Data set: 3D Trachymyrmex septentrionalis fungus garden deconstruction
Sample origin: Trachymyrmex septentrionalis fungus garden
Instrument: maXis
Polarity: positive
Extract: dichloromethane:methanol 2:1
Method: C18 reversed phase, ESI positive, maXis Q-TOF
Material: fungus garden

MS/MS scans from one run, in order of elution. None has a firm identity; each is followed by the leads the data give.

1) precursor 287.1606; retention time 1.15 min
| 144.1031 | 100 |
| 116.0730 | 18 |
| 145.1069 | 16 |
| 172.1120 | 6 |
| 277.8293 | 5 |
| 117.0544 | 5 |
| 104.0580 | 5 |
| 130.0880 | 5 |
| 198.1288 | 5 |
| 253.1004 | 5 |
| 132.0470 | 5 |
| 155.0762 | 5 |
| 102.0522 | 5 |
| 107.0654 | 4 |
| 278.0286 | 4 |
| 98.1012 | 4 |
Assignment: Tentative composition C13H23N2O5+. Likely class: Carboxylic acids and derivatives.
Fragment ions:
117.0544: C5H9O3+
144.1031: C7H14NO2+
172.1120: C12H14N+

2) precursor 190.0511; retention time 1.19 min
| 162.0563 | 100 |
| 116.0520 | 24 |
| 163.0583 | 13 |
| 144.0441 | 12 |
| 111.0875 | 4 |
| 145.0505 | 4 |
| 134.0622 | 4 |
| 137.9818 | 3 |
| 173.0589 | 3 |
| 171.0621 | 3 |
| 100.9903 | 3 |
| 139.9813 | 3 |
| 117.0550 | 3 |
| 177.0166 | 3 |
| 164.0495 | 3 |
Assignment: Tentatively Kynurenic acid, O=C(O)c1cc(=O)c2ccccc2[nH]1 (C10H7NO3, [M+H]+). This scan alone may not settle the call.
Fragment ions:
144.0441: C9H6NO+
162.0563: C9H8NO2+
Ranked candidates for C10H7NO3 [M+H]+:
Kynurenic acid, O=C(O)c1cc(=O)c2ccccc2[nH]1 58%
8-hydroxy-2-quinolinecarboxylic acid, O=C(O)c1ccc2cccc(O)c2n1 4%
none of these 38%

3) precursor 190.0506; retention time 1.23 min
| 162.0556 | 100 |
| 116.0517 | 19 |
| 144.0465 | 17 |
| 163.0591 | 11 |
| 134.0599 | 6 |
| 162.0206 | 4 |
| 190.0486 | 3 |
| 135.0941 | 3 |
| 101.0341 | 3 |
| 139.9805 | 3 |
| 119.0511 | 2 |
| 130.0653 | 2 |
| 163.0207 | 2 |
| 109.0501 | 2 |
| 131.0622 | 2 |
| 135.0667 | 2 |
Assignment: [M+H]+ of C10H7NO3, probably Kynurenic acid, O=C(O)c1cc(=O)c2ccccc2[nH]1. This scan alone may not settle the call.
Fragment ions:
134.0599: C8H8NO+
162.0556: C9H8NO2+
190.0486: precursor
Ranked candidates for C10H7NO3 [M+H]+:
Kynurenic acid, O=C(O)c1cc(=O)c2ccccc2[nH]1 72%
8-hydroxy-2-quinolinecarboxylic acid, O=C(O)c1ccc2cccc(O)c2n1 4%
none of these 24%

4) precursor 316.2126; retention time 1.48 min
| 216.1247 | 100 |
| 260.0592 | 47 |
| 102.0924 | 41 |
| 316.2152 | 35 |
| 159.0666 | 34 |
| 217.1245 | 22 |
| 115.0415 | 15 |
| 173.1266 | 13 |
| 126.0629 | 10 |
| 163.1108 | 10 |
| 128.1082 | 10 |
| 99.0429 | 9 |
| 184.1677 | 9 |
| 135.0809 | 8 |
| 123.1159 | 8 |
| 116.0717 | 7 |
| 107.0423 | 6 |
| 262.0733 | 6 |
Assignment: Tentative composition C16H30NO5+.
Fragment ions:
102.0924: C5H12NO+
115.0415: C8H5N+•
116.0717: C5H10NO2+
128.1082: C7H14NO+
135.0809: C9H11O+
159.0666: C7H11O4+
216.1247: C10H18NO4+
217.1245: C14H17O2+
316.2152: precursor
Ranked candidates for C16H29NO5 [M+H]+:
COC(=O)CCC(=O)OCCN1C(C)(C)CC(O)CC1(C)C 32%
C=C(CC(=O)OC)OOCCN1C(C)(C)CC(O)CC1(C)C 6%
none of these 62%

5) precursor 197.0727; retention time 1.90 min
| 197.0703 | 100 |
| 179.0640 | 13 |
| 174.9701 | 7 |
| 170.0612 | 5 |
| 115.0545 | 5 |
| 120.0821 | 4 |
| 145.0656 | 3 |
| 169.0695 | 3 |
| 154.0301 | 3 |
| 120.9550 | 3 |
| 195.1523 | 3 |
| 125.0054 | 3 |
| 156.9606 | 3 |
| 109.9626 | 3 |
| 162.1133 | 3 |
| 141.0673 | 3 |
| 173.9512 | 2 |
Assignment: Precursor loses H2O to 179.0640. Fragments with one fitting formula: 120.0821 C8H10N+, 115.0545 C9H7+. Commonly read as 120.0821 (phenylalanine immonium), though other structures fit.

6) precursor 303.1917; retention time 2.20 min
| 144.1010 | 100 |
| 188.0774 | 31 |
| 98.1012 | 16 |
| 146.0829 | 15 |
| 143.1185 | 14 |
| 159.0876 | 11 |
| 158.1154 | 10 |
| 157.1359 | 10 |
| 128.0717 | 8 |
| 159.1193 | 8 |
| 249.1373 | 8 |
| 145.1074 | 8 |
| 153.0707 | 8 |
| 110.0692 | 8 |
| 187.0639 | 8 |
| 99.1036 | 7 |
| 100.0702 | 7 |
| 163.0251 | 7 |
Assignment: Tentative composition C14H27N2O5+. This scan alone may not settle the call.

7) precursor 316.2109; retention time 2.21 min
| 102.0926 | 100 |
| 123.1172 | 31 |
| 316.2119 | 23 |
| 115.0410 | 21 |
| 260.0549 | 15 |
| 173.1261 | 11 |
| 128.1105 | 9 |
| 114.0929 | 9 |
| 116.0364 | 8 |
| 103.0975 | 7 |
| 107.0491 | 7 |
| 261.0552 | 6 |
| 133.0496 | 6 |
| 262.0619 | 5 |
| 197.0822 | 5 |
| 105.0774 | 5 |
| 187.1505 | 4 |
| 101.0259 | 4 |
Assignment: Tentative composition C16H30NO5+. This scan alone may not settle the call.
Fragment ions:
102.0926: C5H12NO+
107.0491: C7H7O+
115.0410: C8H5N+•
123.1172: C9H15+
133.0496: C5H9O4+
316.2119: precursor

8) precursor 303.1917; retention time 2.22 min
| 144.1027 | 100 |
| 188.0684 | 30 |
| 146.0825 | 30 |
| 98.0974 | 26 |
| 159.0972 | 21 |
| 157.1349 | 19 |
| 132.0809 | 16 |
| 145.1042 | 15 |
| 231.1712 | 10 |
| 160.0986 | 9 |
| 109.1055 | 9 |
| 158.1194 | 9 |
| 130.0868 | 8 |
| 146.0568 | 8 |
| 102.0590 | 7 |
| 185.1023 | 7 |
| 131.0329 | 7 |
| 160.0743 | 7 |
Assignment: C14H27N2O5+; most likely C14H26N2O5 as [M+H]+. No structure assigned. This scan alone may not settle the call.
Fragment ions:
98.0974: C6H12N+
130.0868: C6H12NO2+
132.0809: C9H10N+
144.1027: C7H14NO2+
146.0825: C6H12NO3+
157.1349: C8H17N2O+
231.1712: C11H23N2O3+

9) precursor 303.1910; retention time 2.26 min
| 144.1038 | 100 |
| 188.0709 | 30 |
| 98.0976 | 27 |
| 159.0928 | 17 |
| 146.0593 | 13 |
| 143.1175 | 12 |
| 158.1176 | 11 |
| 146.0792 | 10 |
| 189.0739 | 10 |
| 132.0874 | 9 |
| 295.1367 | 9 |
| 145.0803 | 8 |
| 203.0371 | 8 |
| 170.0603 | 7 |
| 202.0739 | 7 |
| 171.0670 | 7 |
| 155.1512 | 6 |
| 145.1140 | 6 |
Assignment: Tentative composition C14H27N2O5+. Some main peaks are unassigned, so the spectrum may be mixed.

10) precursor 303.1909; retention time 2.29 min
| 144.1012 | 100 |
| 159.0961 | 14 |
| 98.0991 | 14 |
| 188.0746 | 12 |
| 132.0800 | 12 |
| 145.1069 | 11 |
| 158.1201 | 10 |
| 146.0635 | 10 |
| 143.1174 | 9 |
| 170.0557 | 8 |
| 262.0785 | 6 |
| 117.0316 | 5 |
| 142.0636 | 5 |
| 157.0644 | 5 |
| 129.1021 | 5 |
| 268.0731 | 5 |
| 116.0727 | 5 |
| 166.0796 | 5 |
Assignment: Ion formula C14H27N2O5+; adduct and structure open. This scan alone may not settle the call.

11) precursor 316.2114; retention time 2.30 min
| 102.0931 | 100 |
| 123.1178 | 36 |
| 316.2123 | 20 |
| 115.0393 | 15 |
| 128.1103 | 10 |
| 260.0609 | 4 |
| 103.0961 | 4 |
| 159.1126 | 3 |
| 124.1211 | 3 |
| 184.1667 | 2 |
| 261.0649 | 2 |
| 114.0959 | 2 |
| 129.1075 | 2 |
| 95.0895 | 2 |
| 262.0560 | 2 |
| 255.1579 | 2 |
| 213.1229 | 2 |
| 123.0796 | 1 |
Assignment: Ion formula C16H30NO5+; adduct and structure open. This scan alone may not settle the call. Some main peaks are unassigned, so the spectrum may be mixed.

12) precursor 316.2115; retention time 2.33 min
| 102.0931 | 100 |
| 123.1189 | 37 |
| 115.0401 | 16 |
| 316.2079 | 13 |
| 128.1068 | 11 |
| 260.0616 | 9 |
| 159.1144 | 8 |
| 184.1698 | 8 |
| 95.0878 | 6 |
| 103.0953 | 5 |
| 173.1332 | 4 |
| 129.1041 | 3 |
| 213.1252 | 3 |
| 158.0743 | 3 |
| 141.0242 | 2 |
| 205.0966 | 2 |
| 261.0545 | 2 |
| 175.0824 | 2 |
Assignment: Ion formula C16H30NO5+; adduct and structure open. This scan alone may not settle the call. Some main peaks are unassigned, so the spectrum may be mixed.

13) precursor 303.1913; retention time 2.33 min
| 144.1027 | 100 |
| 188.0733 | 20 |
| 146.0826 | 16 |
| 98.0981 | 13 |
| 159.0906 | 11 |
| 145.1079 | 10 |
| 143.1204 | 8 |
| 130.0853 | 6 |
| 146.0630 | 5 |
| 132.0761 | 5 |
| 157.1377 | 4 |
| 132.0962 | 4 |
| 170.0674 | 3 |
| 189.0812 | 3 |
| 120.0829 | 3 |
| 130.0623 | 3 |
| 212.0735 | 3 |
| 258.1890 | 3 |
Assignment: Tentative composition C14H27N2O5+. Likely class: Carboxylic acids and derivatives.
Fragment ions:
144.1027: C7H14NO2+
146.0826: C6H12NO3+

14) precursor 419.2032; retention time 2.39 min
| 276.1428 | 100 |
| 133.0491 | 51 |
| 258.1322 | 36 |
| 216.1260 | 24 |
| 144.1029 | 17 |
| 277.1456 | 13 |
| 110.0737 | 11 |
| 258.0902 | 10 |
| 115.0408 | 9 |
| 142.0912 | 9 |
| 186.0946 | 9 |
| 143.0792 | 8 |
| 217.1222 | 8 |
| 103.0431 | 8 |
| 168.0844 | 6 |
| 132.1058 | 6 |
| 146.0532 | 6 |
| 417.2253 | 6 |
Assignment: Precursor loses C8H13NO5 to 216.1260. Fragments with one fitting formula: 144.1029 C7H14NO2+.

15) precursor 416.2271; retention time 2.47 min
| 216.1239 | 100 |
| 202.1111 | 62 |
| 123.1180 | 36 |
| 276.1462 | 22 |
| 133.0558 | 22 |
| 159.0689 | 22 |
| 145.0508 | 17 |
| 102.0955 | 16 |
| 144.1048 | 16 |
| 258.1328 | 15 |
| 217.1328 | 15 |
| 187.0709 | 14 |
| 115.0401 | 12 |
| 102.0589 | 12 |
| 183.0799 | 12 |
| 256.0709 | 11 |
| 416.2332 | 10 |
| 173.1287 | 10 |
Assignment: C20H34NO8+; most likely C20H33NO8 as [M+H]+. No structure assigned. This scan alone may not settle the call.
Fragment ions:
115.0401: C5H7O3+
123.1180: C9H15+
145.0508: C6H9O4+
159.0689: C10H9NO+•
183.0799: C13H11O+
216.1239: C10H18NO4+
258.1328: C12H20NO5+
276.1462: C12H22NO6+
416.2332: precursor
Ranked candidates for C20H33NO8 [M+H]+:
COC(=O)CCC(=O)OCCN1C(C)(C)CC(OC(=O)CCC(=O)O)CC1(C)C (in silico) 14%
none of these 86%

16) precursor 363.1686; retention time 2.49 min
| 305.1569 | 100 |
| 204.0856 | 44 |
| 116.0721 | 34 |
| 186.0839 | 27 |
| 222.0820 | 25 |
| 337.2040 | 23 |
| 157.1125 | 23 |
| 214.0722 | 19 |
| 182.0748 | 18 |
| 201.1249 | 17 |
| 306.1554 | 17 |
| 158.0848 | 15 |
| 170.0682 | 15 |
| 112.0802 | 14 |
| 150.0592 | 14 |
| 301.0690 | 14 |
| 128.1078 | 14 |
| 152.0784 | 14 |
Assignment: Fragments with one fitting formula: 128.1078 C7H14NO+, 116.0721 C5H10NO2+.

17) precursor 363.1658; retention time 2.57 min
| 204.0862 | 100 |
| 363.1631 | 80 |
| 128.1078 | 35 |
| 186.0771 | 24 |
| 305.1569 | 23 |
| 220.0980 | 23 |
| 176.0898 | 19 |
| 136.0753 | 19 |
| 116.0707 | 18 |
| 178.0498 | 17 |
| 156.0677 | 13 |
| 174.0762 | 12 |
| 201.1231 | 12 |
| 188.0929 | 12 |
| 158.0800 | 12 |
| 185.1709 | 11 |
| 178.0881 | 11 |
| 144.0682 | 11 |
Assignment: Fragments with one fitting formula: 128.1078 C7H14NO+, 116.0707 C5H10NO2+. Candidate ion formulas, none certain: C17H23N4O5+ (score 0.21, explains 83%).

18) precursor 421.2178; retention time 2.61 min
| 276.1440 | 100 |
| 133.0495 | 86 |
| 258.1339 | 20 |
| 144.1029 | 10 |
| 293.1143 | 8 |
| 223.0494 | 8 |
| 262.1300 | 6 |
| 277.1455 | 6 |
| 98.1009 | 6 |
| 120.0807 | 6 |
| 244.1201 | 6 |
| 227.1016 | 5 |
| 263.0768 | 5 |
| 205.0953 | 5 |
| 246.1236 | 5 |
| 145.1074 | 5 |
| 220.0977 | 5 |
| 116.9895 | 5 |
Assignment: Fragments with one fitting formula: 144.1029 C7H14NO2+, 120.0807 C8H10N+.

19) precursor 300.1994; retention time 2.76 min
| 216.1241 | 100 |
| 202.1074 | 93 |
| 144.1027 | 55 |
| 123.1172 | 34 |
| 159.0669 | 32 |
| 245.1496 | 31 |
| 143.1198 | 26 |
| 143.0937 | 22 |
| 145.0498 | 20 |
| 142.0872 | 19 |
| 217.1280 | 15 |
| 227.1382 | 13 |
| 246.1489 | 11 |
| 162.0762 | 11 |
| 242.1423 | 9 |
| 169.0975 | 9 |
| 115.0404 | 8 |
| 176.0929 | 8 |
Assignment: Fragments with one fitting formula: 142.0872 C7H12NO2+, 123.1172 C9H15+.

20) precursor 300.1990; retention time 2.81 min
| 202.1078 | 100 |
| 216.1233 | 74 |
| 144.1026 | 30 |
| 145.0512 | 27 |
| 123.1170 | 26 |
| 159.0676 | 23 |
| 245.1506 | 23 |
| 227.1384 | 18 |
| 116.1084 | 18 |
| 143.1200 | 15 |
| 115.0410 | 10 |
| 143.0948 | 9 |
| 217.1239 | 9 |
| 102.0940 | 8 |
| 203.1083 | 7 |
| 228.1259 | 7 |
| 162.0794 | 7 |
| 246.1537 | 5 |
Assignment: Fragments with one fitting formula: 123.1170 C9H15+, 116.1084 C6H14NO+.

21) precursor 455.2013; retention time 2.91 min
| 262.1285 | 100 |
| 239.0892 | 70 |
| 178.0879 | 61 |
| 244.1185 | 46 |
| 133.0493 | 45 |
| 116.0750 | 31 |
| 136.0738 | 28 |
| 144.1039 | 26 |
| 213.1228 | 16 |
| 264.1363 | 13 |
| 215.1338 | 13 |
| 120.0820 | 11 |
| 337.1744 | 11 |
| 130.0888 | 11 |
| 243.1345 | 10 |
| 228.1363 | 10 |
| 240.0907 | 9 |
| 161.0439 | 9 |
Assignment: Fragments with one fitting formula: 120.0820 C8H10N+.

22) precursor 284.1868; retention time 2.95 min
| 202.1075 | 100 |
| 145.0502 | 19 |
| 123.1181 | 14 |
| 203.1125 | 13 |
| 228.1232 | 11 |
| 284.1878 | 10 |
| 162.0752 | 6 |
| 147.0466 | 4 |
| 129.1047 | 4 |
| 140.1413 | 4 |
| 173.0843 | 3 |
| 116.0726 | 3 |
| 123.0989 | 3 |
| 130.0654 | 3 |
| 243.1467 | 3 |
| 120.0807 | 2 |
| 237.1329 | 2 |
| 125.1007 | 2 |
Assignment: Tentative composition C15H26NO4+. This scan alone may not settle the call.
Fragment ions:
123.1181: C9H15+
145.0502: C6H9O4+
202.1075: C9H16NO4+
228.1232: C11H18NO4+
284.1878: precursor

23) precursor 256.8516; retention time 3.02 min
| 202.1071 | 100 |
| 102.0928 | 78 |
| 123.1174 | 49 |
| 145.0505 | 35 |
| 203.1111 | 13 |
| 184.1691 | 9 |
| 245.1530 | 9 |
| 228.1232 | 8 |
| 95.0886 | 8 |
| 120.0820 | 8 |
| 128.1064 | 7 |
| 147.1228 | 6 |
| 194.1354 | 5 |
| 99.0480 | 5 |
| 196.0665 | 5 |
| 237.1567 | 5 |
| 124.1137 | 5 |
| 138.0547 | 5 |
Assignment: No annotation.

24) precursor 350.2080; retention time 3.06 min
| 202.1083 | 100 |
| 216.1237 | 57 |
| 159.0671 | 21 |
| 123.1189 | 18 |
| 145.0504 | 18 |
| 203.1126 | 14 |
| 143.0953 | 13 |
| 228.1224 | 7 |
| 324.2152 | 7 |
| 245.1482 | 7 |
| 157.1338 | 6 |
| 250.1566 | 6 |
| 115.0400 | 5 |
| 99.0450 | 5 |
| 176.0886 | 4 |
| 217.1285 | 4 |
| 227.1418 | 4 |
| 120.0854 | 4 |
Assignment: Candidate ion formulas, none certain: C16H33NO5P+ (score 0.27, explains 58%).

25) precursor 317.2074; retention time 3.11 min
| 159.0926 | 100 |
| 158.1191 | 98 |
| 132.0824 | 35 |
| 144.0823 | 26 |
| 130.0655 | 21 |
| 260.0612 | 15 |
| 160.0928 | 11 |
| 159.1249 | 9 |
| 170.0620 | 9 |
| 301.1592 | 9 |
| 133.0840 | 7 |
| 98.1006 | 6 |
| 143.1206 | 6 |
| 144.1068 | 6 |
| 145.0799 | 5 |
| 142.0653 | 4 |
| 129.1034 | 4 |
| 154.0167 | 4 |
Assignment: C15H29N2O5+; most likely C15H28N2O5 as [M+H]+. No structure assigned. Likely class: Carboxylic acids and derivatives.
Fragment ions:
129.1034: C6H13N2O+
130.0655: C9H8N+
142.0653: C10H8N+
144.0823: C10H10N+
158.1191: C8H16NO2+
159.0926: C10H11N2+
